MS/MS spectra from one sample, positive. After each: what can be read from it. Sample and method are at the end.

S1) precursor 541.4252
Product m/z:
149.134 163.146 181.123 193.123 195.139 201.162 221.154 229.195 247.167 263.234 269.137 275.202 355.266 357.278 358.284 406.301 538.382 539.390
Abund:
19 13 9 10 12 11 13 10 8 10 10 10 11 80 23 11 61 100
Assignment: Best ion formula, uncertain: C35H57O4+. A better scan would help confirm this. Elutes at 5.7 min.

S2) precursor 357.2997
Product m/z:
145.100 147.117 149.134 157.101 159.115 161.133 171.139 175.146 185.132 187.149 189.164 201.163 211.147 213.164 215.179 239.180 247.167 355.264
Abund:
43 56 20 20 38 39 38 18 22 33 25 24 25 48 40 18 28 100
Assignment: Best ion formula, uncertain: C21H41O4+. Much of the strong signal is not assigned to this ion. Elutes at 5.6 min.

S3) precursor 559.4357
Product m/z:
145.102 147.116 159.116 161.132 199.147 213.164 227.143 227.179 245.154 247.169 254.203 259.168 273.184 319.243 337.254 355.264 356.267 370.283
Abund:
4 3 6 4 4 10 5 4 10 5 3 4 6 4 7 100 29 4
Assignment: Likely CCCCCCCCCCC(=O)OC1CCC2(C)C(C1)CC(O)C1C2CC(O)C2(C)C(C(C)CCC(=O)O)CCC12 or a close isomer (C35H60O6, [M+H-H2O]+). Elutes at 5.4 min.
Chance of each structure: CCCCCCCCCCC(=O)OC1CCC2(C)C(C1)CC(O)C1C2CC(O)C2(C)C(C(C)CCC(=O)O)CCC12 as [M+H-H2O]+ 0.78; CCC(C)C(=O)OC1CCC2(C)C(CCC3C2CC(O)C2(C)C(C(C)CCC(=O)OC(C)(C)C4CC4)CCC32)C1 as [M+H]+ 0.03; other 0.19
Assigned peaks: 355.264 = C24H35O2+; 273.184 = C18H25O2+; 247.169 = C16H23O2+; 245.154 = C16H21O2+; 227.179 = C17H23+; 227.143 = C16H19O+; 213.164 = C16H21+; 199.147 = C15H19+; 161.132 = C12H17+; 159.116 = C12H15+; 145.102 = C11H13+

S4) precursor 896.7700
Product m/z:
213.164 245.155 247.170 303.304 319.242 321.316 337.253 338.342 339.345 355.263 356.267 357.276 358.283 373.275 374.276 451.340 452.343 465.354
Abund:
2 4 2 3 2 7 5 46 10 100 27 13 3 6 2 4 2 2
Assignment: Best ion formula, uncertain: C57H102NO6+. Elutes at 5.7 min.
Assigned peaks: 451.340 = C27H47O5+; 373.275 = C24H37O3+; 355.263 = C24H35O2+; 338.342 = C22H44NO+; 337.253 = C24H33O+; 321.316 = C22H41O+

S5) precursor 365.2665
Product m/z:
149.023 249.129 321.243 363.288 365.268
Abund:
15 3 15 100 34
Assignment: Best ion formula, uncertain: C20H38NaO4+. This ion alone may not settle the call. Much of the strong signal is not assigned to this ion. Elutes at 5.2 min.

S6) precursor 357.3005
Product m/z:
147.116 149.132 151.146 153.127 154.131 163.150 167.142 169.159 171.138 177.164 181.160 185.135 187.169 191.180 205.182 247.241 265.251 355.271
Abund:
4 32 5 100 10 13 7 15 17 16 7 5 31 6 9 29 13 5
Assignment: Likely 3-hydroxy decanoic acid-C11:0, CCCCCCCCCCC(=O)OC(CCCCCCC)CC(=O)O or a close isomer (C21H40O4, [M+H]+). Elutes at 5.1 min.
Chance of each structure for C21H40O4 [M+H]+: 3-hydroxy decanoic acid-C11:0, CCCCCCCCCCC(=O)OC(CCCCCCC)CC(=O)O 0.20; 3-decanoyloxyundecanoic acid, CCCCCCCCCC(=O)OC(CCCCCCCC)CC(=O)O 0.04; 3-heptanoyloxytetradecanoic acid, CCCCCCCCCCCC(CC(=O)O)OC(=O)CCCCCC 0.04; other 0.72
Assigned peaks: 191.180 = C14H23+; 187.169 = C11H23O2+; 177.164 = C13H21+; 171.138 = C10H19O2+; 169.159 = C11H21O+; 153.127 = C10H17O+; 149.132 = C11H17+

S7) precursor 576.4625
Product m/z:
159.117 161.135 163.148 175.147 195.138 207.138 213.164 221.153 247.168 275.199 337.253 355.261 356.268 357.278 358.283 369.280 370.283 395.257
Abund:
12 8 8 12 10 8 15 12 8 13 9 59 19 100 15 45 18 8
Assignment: Best ion formula, uncertain: C35H62NO5+. Elutes at 5.7 min.

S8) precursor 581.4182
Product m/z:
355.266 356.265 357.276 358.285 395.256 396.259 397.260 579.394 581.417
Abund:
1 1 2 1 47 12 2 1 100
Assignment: Best ion formula, uncertain: C35H58NaO5+. This ion alone may not settle the call. Elutes at 5.7 min.
Assigned peaks: 581.417 = precursor; 395.256 = C24H36NaO3+; 357.276 = C22H38NaO2+

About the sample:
Acquired on: maXis
Study design: Synthetic mixtures of acyl esters were made by esterification with fatty acids of different chain lengths and analysed by LC-MS/MS to create reference MS/MS spectra. These spectra support reverse metabolomics searches of public data. No biological comparison is designed.
This injection: material: synthetic acyl ester mixture with fatty acid C11:0; method: LC-MS/MS, maXis Q-ToF, positive mode; run type: standard
Dataset: Synthetic mixtures of acyl esters
Tags: acyl esters, lipid
